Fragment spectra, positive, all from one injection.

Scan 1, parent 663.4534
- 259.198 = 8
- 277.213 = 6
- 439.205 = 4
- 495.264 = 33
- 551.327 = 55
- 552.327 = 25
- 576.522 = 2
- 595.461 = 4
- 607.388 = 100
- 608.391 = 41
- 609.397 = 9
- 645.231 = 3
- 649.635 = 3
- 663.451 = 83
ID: Ion formula C42H64O4P+; adduct and structure open. A better scan would help confirm this. tR 1369 s.

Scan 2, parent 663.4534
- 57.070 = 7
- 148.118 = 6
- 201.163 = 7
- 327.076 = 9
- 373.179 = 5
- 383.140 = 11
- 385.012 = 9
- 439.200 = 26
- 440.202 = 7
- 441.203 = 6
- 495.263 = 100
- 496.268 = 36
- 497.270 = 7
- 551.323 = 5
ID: Ion formula C42H64O4P+; adduct and structure open. A better scan would help confirm this. tR 1369 s.

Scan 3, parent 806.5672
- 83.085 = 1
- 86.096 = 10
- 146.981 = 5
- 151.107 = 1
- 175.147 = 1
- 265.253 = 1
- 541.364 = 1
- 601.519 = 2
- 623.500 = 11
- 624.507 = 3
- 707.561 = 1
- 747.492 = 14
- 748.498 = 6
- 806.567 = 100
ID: Ion formula probably C44H82NNaO8P+. Likely class: Glycerophospholipids. Estimated probability 0.74. tR 1370 s.
Assigned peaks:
- 83.085 C6H11+
- 86.096 C5H12N+
- 146.981 C2H5NaO4P+
- 265.253 C18H33O+
- 747.492 C41H73NaO8P+
- 806.567 C44H82NNaO8P+ (precursor)

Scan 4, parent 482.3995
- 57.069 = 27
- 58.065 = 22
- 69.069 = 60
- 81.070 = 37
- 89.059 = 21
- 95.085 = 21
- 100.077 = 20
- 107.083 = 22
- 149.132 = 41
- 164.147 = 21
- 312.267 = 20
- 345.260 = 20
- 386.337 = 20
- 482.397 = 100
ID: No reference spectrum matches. Ranked ion formulas (unconfirmed): C32H52NO2+ (35% of fragment height). Low-mass fragments fit 149.132 C11H17+, 95.085 C7H11+, 81.070 C6H9+, 69.069 C5H9+, 58.065 C3H8N+. tR 1371 s.

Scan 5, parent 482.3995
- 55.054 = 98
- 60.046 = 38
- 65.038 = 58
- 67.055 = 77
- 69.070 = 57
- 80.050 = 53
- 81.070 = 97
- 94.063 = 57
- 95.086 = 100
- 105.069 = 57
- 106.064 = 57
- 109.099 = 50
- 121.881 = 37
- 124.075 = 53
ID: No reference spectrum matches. Ranked ion formulas (unconfirmed): C32H52NO2+ (54% of fragment height). The first would be C32H51NO2 as [M+H]+. If C32H52NO2+: fragment formulas: 124.075 C7H10NO+, 105.069 C8H9+, 95.086 C7H11+, 81.070 C6H9+, 80.050 C5H6N+, 69.070 C5H9+, 67.055 C5H7+, 65.038 C5H5+, 55.054 C4H7+. tR 1371 s.

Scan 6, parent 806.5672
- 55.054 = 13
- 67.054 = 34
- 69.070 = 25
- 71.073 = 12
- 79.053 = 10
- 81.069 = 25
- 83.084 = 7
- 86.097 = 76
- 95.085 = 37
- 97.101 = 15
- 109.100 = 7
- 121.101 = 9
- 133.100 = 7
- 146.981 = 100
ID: Likely formula C44H82NO8P ([M+Na]+, ion C44H82NNaO8P+). Likely class: Glycerophospholipids. Estimated probability 0.76. tR 1372 s.
Assigned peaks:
- 55.054 C4H7+
- 67.054 C5H7+
- 69.070 C5H9+
- 79.053 C6H7+
- 81.069 C6H9+
- 86.097 C5H12N+
- 95.085 C7H11+
- 97.101 C7H13+
- 121.101 C9H13+
- 146.981 C2H5NaO4P+

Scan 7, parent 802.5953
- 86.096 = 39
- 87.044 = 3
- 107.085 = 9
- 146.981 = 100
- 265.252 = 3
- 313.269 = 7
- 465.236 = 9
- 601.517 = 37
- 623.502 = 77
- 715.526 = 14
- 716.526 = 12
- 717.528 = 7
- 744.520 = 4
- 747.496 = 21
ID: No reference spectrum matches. No confident formula. Low-mass fragments fit 107.085 C8H11+, 86.096 C5H12N+. tR 1372 s.

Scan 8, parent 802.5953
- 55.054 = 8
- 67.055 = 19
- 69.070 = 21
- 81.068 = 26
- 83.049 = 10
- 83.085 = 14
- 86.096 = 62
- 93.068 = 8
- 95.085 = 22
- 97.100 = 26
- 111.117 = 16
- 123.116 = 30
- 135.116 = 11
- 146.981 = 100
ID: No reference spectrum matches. No confident formula. Low-mass fragments fit 135.116 C10H15+, 95.085 C7H11+, 83.049 C5H7O+, 69.070 C5H9+, 55.054 C4H7+. tR 1373 s.

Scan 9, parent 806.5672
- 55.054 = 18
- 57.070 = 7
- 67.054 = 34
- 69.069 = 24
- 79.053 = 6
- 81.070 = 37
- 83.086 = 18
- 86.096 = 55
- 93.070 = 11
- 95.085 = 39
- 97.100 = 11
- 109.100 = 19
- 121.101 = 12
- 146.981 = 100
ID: Likely formula C44H82NO8P ([M+Na]+, ion C44H82NNaO8P+). Likely class: Glycerophospholipids. Estimated probability 0.77. tR 1373 s.
Assigned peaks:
- 55.054 C4H7+
- 57.070 C4H9+
- 67.054 C5H7+
- 69.069 C5H9+
- 79.053 C6H7+
- 81.070 C6H9+
- 83.086 C6H11+
- 86.096 C5H12N+
- 93.070 C7H9+
- 95.085 C7H11+
- 97.100 C7H13+
- 109.100 C8H13+
- 121.101 C9H13+
- 146.981 C2H5NaO4P+

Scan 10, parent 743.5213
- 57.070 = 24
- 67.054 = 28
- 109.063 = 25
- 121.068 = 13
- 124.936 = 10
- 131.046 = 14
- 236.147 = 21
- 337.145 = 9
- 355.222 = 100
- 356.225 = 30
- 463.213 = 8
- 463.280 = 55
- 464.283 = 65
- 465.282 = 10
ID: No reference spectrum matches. No confident formula. Low-mass fragments fit 67.054 C5H7+, 57.070 C4H9+. tR 1374 s.

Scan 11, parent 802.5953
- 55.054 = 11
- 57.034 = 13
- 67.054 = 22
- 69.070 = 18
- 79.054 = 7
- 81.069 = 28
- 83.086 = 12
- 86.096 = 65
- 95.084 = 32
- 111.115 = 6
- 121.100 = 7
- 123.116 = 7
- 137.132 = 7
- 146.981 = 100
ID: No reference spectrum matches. No confident formula. Low-mass fragments fit 137.132 C10H17+, 123.116 C9H15+, 86.096 C5H12N+, 83.086 C6H11+, 79.054 C6H7+, 69.070 C5H9+, 57.034 C3H5O+, 55.054 C4H7+. tR 1374 s.

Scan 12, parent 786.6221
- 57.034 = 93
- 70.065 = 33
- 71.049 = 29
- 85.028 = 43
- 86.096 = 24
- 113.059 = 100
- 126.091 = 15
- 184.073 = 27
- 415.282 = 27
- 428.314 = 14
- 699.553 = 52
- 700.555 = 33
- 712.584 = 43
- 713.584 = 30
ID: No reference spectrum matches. No confident formula. Low-mass fragments fit 113.059 C6H9O2+, 86.096 C5H12N+, 85.028 C4H5O2+, 70.065 C4H8N+, 57.034 C3H5O+. tR 1375 s.

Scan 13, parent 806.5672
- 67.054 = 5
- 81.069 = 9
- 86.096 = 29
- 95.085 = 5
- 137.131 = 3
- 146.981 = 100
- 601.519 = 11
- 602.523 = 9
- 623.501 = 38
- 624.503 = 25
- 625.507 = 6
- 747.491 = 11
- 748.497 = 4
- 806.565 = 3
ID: Ion formula probably C44H82NNaO8P+. Likely class: Glycerophospholipids. Estimated probability 0.88. tR 1375 s.
Assigned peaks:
- 67.054 C5H7+
- 81.069 C6H9+
- 86.096 C5H12N+
- 95.085 C7H11+
- 146.981 C2H5NaO4P+
- 601.519 C39H69O4+
- 747.491 C41H73NaO8P+
- 806.565 C44H82NNaO8P+ (precursor)

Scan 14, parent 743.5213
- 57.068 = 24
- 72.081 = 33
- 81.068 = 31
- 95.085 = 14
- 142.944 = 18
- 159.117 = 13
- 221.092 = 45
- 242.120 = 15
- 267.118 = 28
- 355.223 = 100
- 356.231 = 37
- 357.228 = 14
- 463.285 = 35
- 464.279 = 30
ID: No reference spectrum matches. No confident formula. Low-mass fragments fit 159.117 C12H15+, 95.085 C7H11+, 72.081 C4H10N+. tR 1376 s.

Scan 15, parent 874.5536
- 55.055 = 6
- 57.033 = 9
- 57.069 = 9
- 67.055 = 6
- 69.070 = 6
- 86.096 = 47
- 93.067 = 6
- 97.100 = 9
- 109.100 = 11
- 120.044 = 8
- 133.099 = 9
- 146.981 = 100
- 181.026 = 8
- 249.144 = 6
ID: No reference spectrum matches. No confident formula. Low-mass fragments fit 86.096 C5H12N+, 69.070 C5H9+, 67.055 C5H7+, 55.055 C4H7+. tR 1376 s.

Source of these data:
Sample origin: Tolypocladium inflatum
Acquired on: 6545 Q-TOF LC/MS
Preparation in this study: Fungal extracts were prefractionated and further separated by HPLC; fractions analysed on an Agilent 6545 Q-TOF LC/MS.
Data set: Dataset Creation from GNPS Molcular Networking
